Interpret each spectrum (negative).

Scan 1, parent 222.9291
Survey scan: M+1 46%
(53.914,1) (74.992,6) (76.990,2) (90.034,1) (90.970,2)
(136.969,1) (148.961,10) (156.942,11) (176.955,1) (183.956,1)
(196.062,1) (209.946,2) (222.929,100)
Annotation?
Reads as inorganic or metal-containing ion. tR 19.2 min. CE 35.

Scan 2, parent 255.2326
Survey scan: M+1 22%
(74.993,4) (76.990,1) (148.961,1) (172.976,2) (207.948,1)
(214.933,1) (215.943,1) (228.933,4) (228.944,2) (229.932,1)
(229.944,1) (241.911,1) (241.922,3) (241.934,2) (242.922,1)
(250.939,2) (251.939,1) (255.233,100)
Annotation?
The ion is C16H31O2-. tR 19.6 min. CE 35.

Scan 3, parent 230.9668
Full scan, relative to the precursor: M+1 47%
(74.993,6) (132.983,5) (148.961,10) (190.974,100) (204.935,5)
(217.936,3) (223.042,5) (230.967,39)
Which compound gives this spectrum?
Reads as inorganic or metal-containing ion. tR 19.6 min. CE 35.

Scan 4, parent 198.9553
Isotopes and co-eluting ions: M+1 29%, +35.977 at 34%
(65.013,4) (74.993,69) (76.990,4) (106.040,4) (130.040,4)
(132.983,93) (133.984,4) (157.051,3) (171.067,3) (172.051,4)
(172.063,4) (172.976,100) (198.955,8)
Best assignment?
Reads as inorganic or metal-containing ion. tR 19.4 min. CE 35.

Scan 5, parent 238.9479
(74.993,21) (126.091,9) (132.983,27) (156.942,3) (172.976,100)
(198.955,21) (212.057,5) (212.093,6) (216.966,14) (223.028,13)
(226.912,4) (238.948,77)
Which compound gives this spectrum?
Reads as inorganic or metal-containing ion. tR 19.3 min. CE 35.

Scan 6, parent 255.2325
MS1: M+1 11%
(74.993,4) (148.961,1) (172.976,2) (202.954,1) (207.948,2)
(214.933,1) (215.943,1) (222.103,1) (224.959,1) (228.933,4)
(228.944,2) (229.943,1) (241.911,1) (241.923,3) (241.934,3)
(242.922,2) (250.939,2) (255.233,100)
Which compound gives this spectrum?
The ion is C16H31O2-. tR 19.3 min. CE 35.

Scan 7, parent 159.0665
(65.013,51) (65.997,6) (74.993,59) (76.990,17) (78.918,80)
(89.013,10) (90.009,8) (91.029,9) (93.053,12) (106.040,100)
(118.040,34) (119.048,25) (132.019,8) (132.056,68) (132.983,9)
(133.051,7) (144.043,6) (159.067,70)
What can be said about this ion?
Neutral losses: HCN to 132.056. Small ions: 133.051 C5H9O4-. No formula scored well. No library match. The spectrum may be mixed. tR 19.3 min. CE 35.

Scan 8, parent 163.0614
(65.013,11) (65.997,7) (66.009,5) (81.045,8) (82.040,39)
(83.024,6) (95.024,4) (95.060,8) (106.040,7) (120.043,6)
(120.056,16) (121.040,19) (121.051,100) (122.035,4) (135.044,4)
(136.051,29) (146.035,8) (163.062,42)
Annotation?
Neutral losses: HCN to 136.051, C2H2O to 121.051, HNCO to 120.056. Small ions: 121.051 C4H9O4-. No formula scored well. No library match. tR 19.4 min. CE 35.

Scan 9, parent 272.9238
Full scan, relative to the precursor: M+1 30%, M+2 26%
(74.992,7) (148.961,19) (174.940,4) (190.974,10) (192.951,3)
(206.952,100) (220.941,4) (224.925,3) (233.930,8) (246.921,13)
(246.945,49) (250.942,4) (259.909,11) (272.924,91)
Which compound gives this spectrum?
Reads as inorganic or metal-containing ion. tR 19.4 min. CE 35.

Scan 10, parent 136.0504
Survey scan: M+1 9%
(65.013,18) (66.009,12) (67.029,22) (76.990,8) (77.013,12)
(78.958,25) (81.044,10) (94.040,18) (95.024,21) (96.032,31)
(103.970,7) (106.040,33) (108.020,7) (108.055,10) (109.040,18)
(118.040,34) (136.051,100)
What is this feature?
Neutral losses: H2O to 118.040, HCN to 109.040, CH2O to 106.040, C2H2O to 94.040. No formula scored well. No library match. tR 19.8 min. CE 35.

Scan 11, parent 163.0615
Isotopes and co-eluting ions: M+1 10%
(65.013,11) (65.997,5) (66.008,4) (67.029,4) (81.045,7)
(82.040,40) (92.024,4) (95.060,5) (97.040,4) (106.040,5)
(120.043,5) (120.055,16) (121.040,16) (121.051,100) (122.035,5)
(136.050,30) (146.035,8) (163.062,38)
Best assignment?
Neutral losses: HCN to 136.050, C2H2O to 121.051, HNCO to 120.055. Small ions: 121.051 C4H9O4-. No formula scored well. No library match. tR 19.8 min. CE 35.

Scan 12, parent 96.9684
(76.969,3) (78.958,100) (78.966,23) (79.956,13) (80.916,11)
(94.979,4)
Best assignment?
Reads as inorganic or metal-containing ion. The spectrum may be mixed. tR 19.6 min. CE 35.

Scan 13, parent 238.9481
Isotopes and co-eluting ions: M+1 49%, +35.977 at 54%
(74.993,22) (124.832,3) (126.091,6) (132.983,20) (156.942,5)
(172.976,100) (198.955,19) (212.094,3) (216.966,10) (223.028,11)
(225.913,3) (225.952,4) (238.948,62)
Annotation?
Reads as inorganic or metal-containing ion. tR 19.5 min. CE 35.

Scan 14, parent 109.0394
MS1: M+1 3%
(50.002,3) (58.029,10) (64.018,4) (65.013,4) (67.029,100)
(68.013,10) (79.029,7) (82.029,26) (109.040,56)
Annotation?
Neutral losses: HCN to 82.029, C2H2O to 67.029. No formula scored well. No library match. tR 19.8 min. CE 35.

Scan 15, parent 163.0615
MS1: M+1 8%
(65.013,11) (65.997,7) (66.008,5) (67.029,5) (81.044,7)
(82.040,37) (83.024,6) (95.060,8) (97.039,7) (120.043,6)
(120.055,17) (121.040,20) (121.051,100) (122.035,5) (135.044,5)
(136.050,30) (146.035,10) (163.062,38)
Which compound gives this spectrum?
Neutral losses: HCN to 136.050, C2H2O to 121.051, HNCO to 120.055. Small ions: 121.051 C4H9O4-. No formula scored well. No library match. tR 19.5 min. CE 35.

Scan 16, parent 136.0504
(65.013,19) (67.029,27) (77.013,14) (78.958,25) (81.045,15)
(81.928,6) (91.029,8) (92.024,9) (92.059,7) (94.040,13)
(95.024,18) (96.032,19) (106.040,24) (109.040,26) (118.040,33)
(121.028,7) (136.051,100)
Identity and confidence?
Neutral losses: H2O to 118.040, HCN to 109.040, CH2O to 106.040, C2H2O to 94.040. No formula scored well. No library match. tR 19.4 min. CE 35.

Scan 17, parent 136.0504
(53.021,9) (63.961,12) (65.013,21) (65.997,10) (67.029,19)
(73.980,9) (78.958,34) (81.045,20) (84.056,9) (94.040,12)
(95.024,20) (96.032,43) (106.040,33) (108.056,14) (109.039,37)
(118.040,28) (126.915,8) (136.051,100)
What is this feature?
Neutral losses: H2O to 118.040, HCN to 109.039, CO to 108.056, CH2O to 106.040. Small ions: 84.056 C3H6N3-. No formula scored well. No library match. tR 19.2 min. CE 35.

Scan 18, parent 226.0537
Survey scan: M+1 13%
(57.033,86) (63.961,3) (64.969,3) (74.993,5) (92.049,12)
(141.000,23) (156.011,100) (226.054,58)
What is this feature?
The ion is C10H12NO3S-. tR 19.4 min. CE 35.

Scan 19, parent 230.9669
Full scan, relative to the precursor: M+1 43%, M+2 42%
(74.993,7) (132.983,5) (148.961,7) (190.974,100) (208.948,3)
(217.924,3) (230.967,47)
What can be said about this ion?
Reads as inorganic or metal-containing ion. tR 19.2 min. CE 35.

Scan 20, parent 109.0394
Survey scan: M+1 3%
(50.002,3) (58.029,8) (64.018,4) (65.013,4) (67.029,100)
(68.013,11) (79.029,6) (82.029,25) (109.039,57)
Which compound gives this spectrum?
Neutral losses: HCN to 82.029, C2H2O to 67.029. No formula scored well. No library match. tR 19.6 min. CE 35.

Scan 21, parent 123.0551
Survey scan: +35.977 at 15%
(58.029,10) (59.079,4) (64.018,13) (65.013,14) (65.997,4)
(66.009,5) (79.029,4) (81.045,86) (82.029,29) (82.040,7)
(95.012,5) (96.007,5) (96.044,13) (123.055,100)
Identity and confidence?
Neutral losses: HCN to 96.044, C2H2O to 81.045. No formula scored well. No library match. tR 19.3 min. CE 35.

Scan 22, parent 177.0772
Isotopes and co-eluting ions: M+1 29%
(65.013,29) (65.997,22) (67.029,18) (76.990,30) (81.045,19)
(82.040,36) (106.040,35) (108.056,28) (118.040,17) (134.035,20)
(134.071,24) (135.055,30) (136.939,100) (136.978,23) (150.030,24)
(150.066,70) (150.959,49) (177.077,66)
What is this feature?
Neutral losses: HCN to 150.066, HNCO to 134.071. No formula scored well. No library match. tR 19.5 min. CE 35.

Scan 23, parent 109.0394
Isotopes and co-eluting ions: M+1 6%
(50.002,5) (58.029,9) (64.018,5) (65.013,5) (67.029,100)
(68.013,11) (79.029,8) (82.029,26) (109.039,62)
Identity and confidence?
Neutral losses: HCN to 82.029, C2H2O to 67.029. No formula scored well. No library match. tR 19.4 min. CE 35.

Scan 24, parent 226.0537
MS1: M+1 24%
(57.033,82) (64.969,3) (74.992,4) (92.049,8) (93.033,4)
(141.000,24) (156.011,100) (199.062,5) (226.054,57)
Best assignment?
Best ion formula, uncertain: C10H12NO3S-. This spectrum alone may not be enough to confirm it. tR 19.7 min. CE 35.

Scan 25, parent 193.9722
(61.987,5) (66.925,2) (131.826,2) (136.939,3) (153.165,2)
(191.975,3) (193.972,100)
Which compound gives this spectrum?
Reads as inorganic or metal-containing ion. tR 19.2 min. CE 35.

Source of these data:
Acquired on: Q Exactive
Study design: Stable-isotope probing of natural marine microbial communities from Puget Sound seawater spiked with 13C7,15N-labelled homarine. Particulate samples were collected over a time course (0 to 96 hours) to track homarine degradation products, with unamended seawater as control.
Run type: pooled QC
Method: HILIC negative mode DDA
This injection: material: Marine particulate matter; chromatography: HILIC; SeQuant ZIC- pHILIC (150 x 2.1mm,5um)
Dataset: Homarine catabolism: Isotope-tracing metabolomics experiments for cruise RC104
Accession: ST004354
